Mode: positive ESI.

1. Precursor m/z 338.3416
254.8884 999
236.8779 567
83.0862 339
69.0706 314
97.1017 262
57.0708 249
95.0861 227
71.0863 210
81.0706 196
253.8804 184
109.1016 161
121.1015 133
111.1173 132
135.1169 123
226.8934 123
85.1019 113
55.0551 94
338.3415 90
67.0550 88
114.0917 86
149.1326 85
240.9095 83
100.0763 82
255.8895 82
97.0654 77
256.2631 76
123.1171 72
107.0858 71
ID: By mass alone: 135.1169 C10H15+, 123.1171 C9H15+, 121.1015 C9H13+, 114.0917 C6H12NO+, 111.1173 C8H15+, 109.1016 C8H13+, 107.0858 C8H11+, 100.0763 C5H10NO+, 97.1017 C7H13+, 97.0654 C6H9O+, 95.0861 C7H11+, 85.1019 C6H13+, 83.0862 C6H11+, 81.0706 C6H9+, 71.0863 C5H11+, 69.0706 C5H9+, 67.0550 C5H7+, 57.0708 C4H9+, 55.0551 C4H7+. Retention time: 46.0 min.

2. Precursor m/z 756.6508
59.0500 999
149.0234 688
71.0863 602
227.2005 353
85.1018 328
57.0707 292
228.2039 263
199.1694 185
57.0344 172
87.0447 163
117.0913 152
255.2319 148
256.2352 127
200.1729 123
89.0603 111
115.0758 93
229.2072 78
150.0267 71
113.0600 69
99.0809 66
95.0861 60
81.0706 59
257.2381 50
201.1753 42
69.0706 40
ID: By mass alone: 117.0913 C6H13O2+, 115.0758 C6H11O2+, 113.0600 C6H9O2+, 99.0809 C6H11O+, 95.0861 C7H11+, 89.0603 C4H9O2+, 87.0447 C4H7O2+, 85.1018 C6H13+, 81.0706 C6H9+, 71.0863 C5H11+, 59.0500 C3H7O+, 57.0707 C4H9+, 57.0344 C3H5O+. Retention time: 46.2 min.

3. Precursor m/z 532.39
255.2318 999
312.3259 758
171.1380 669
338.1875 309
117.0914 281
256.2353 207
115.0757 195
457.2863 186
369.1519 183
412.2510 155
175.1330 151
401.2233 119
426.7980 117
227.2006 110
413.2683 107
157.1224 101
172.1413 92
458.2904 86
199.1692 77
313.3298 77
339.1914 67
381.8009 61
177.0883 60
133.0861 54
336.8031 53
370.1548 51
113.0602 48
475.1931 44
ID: By mass alone: 117.0914 C6H13O2+, 115.0757 C6H11O2+. Retention time: 46.1 min.

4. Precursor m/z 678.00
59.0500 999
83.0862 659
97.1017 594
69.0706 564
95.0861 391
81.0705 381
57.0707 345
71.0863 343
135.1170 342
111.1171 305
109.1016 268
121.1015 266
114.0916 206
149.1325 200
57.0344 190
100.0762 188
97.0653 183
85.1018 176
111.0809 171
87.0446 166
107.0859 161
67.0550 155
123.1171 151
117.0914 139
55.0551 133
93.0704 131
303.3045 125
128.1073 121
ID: By mass alone: 135.1170 C10H15+, 128.1073 C7H14NO+, 123.1171 C9H15+, 121.1015 C9H13+, 117.0914 C6H13O2+, 114.0916 C6H12NO+, 111.1171 C8H15+, 111.0809 C7H11O+, 109.1016 C8H13+, 107.0859 C8H11+, 100.0762 C5H10NO+, 97.1017 C7H13+, 97.0653 C6H9O+, 95.0861 C7H11+, 93.0704 C7H9+, 87.0446 C4H7O2+, 85.1018 C6H13+, 83.0862 C6H11+, 81.0705 C6H9+, 71.0863 C5H11+, 69.0706 C5H9+, 67.0550 C5H7+, 59.0500 C3H7O+, 57.0707 C4H9+, 57.0344 C3H5O+, 55.0551 C4H7+. Retention time: 46.2 min.

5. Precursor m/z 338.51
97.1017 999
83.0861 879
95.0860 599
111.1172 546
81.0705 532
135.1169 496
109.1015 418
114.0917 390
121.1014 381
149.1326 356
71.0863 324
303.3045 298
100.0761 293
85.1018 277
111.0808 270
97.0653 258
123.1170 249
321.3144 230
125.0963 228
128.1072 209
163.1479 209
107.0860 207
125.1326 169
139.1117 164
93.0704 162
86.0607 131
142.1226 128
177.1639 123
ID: By mass alone: 128.1072 C7H14NO+, 125.1326 C9H17+, 123.1170 C9H15+, 121.1014 C9H13+, 114.0917 C6H12NO+, 111.1172 C8H15+, 111.0808 C7H11O+, 109.1015 C8H13+, 107.0860 C8H11+, 100.0761 C5H10NO+, 97.1017 C7H13+, 97.0653 C6H9O+, 95.0860 C7H11+, 93.0704 C7H9+, 86.0607 C4H8NO+, 85.1018 C6H13+, 83.0861 C6H11+, 81.0705 C6H9+, 71.0863 C5H11+. Retention time: 46.3 min.

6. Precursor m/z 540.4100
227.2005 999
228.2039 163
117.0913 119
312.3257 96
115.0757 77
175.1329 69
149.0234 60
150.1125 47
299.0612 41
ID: By mass alone: 117.0913 C6H13O2+, 115.0757 C6H11O2+. Retention time: 46.1 min.

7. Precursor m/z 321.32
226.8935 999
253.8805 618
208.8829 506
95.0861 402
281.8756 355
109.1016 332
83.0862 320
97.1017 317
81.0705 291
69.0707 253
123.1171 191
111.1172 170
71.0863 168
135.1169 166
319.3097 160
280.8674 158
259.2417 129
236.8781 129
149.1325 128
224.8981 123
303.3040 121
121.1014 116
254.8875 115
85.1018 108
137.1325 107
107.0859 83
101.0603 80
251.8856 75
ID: By mass alone: 121.1014 C9H13+, 111.1172 C8H15+, 109.1016 C8H13+, 107.0859 C8H11+, 101.0603 C5H9O2+, 97.1017 C7H13+, 95.0861 C7H11+, 85.1018 C6H13+, 83.0862 C6H11+, 81.0705 C6H9+, 71.0863 C5H11+, 69.0707 C5H9+. Retention time: 46.2 min.

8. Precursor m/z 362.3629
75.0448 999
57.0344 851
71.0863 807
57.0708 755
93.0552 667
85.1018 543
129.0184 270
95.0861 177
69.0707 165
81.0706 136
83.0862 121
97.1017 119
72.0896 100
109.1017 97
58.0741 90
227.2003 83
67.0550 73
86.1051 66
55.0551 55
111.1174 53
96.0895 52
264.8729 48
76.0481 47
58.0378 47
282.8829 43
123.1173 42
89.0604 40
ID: By mass alone: 111.1174 C8H15+, 109.1017 C8H13+, 97.1017 C7H13+, 95.0861 C7H11+, 93.0552 C3H9O3+, 85.1018 C6H13+, 83.0862 C6H11+, 81.0706 C6H9+, 75.0448 C3H7O2+, 71.0863 C5H11+, 69.0707 C5H9+, 67.0550 C5H7+, 57.0708 C4H9+, 57.0344 C3H5O+, 55.0551 C4H7+. Retention time: 46.1 min.

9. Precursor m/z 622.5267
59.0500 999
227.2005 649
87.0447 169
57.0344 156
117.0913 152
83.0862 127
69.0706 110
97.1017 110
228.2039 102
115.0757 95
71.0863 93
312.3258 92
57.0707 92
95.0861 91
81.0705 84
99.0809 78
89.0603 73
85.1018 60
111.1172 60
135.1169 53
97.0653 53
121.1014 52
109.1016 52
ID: By mass alone: 121.1014 C9H13+, 117.0913 C6H13O2+, 115.0757 C6H11O2+, 111.1172 C8H15+, 109.1016 C8H13+, 99.0809 C6H11O+, 97.1017 C7H13+, 97.0653 C6H9O+, 95.0861 C7H11+, 89.0603 C4H9O2+, 87.0447 C4H7O2+, 85.1018 C6H13+, 83.0862 C6H11+, 81.0705 C6H9+, 71.0863 C5H11+, 69.0706 C5H9+, 59.0500 C3H7O+, 57.0707 C4H9+, 57.0344 C3H5O+. Retention time: 46.3 min.

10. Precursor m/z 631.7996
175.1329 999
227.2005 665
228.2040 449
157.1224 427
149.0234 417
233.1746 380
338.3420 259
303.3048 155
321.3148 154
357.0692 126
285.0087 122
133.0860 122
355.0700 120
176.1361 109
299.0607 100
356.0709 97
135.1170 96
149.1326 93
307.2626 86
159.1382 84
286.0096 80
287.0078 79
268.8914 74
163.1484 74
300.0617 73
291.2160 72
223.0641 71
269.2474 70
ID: By mass alone: 163.1484 C12H19+, 135.1170 C10H15+. Retention time: 46.3 min.

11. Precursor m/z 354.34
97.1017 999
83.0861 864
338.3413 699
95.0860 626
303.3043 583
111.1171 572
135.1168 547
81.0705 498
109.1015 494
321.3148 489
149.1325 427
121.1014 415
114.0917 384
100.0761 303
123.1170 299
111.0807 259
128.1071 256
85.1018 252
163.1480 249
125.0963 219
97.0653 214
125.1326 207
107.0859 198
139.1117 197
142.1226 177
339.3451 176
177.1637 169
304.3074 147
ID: By mass alone: 125.1326 C9H17+, 123.1170 C9H15+, 121.1014 C9H13+, 114.0917 C6H12NO+, 111.1171 C8H15+, 111.0807 C7H11O+, 109.1015 C8H13+, 107.0859 C8H11+, 100.0761 C5H10NO+, 97.1017 C7H13+, 97.0653 C6H9O+, 95.0860 C7H11+, 85.1018 C6H13+, 83.0861 C6H11+, 81.0705 C6H9+. Retention time: 46.2 min.

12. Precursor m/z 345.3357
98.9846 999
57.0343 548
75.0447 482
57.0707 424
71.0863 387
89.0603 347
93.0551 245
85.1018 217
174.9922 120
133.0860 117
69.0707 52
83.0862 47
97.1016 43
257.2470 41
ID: By mass alone: 93.0551 C3H9O3+, 89.0603 C4H9O2+, 85.1018 C6H13+, 75.0447 C3H7O2+, 71.0863 C5H11+, 69.0707 C5H9+, 57.0707 C4H9+, 57.0343 C3H5O+. Possible markers: 89.0603 (polyethylene glycol unit). Retention time: 46.3 min.

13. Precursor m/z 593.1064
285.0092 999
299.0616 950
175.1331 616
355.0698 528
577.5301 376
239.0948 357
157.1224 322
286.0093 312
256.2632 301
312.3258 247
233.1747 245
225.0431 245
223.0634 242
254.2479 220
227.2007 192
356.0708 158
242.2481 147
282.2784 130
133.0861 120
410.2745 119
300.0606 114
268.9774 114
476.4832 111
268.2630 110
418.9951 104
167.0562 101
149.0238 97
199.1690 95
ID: No confident match or formula. Retention time: 46.3 min.

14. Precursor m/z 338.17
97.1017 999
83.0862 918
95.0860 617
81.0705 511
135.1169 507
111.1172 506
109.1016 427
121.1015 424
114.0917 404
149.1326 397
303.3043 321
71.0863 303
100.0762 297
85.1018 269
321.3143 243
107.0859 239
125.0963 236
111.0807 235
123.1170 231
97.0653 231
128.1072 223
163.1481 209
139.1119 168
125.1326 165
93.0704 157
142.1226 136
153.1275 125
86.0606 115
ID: By mass alone: 135.1169 C10H15+, 125.1326 C9H17+, 125.0963 C8H13O+, 123.1170 C9H15+, 121.1015 C9H13+, 114.0917 C6H12NO+, 111.1172 C8H15+, 111.0807 C7H11O+, 109.1016 C8H13+, 107.0859 C8H11+, 100.0762 C5H10NO+, 97.1017 C7H13+, 97.0653 C6H9O+, 95.0860 C7H11+, 93.0704 C7H9+, 86.0606 C4H8NO+, 85.1018 C6H13+, 83.0862 C6H11+, 81.0705 C6H9+, 71.0863 C5H11+. Retention time: 46.3 min.

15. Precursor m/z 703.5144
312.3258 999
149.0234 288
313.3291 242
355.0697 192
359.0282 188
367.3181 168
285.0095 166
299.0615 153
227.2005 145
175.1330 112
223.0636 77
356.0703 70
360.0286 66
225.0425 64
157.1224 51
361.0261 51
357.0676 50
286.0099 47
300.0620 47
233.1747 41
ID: Reads as siloxane background ion. This scan alone may not settle the call. Retention time: 46.2 min.

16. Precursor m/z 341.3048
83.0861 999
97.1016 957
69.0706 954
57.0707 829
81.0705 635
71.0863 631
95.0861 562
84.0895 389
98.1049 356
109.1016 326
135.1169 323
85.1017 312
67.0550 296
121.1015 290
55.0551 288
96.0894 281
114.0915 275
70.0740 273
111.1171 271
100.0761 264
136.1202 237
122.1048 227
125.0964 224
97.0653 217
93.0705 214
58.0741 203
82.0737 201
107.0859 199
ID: By mass alone: 125.0964 C8H13O+, 121.1015 C9H13+, 114.0915 C6H12NO+, 111.1171 C8H15+, 109.1016 C8H13+, 107.0859 C8H11+, 100.0761 C5H10NO+, 97.1016 C7H13+, 97.0653 C6H9O+, 95.0861 C7H11+, 93.0705 C7H9+, 85.1017 C6H13+, 83.0861 C6H11+, 81.0705 C6H9+, 71.0863 C5H11+, 69.0706 C5H9+, 67.0550 C5H7+, 57.0707 C4H9+, 55.0551 C4H7+. Retention time: 46.2 min.

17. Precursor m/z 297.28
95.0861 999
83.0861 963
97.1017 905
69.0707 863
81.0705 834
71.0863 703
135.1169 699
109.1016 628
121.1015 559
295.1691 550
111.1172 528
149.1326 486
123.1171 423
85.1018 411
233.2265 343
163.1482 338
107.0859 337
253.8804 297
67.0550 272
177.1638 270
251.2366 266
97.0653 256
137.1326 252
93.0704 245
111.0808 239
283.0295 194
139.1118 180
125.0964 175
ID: By mass alone: 125.0964 C8H13O+, 123.1171 C9H15+, 111.1172 C8H15+, 111.0808 C7H11O+, 109.1016 C8H13+, 97.1017 C7H13+, 97.0653 C6H9O+, 95.0861 C7H11+, 93.0704 C7H9+, 85.1018 C6H13+, 83.0861 C6H11+, 81.0705 C6H9+, 71.0863 C5H11+, 69.0707 C5H9+, 67.0550 C5H7+. Retention time: 46.0 min.

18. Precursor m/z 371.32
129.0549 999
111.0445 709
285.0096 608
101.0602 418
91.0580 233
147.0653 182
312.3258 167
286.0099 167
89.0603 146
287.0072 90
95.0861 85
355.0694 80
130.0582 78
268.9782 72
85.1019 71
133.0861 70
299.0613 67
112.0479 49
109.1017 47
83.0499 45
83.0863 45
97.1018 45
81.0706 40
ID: Reads as siloxane background ion. Retention time: 46.2 min.

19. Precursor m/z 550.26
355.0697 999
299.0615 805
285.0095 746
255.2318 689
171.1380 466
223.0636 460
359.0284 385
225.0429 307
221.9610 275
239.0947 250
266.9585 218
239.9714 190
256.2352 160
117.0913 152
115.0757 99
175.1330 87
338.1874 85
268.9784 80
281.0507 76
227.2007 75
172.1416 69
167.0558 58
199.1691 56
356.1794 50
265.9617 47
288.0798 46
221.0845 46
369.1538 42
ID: By mass alone: 117.0913 C6H13O2+, 115.0757 C6H11O2+. Retention time: 46.1 min.

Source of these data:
Sample origin: Theonella swinhoei
MS platform: Q Exactive
Preparation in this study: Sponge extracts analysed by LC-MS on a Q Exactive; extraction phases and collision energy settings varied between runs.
Data set: Theonella swinhoei (white chemotype)
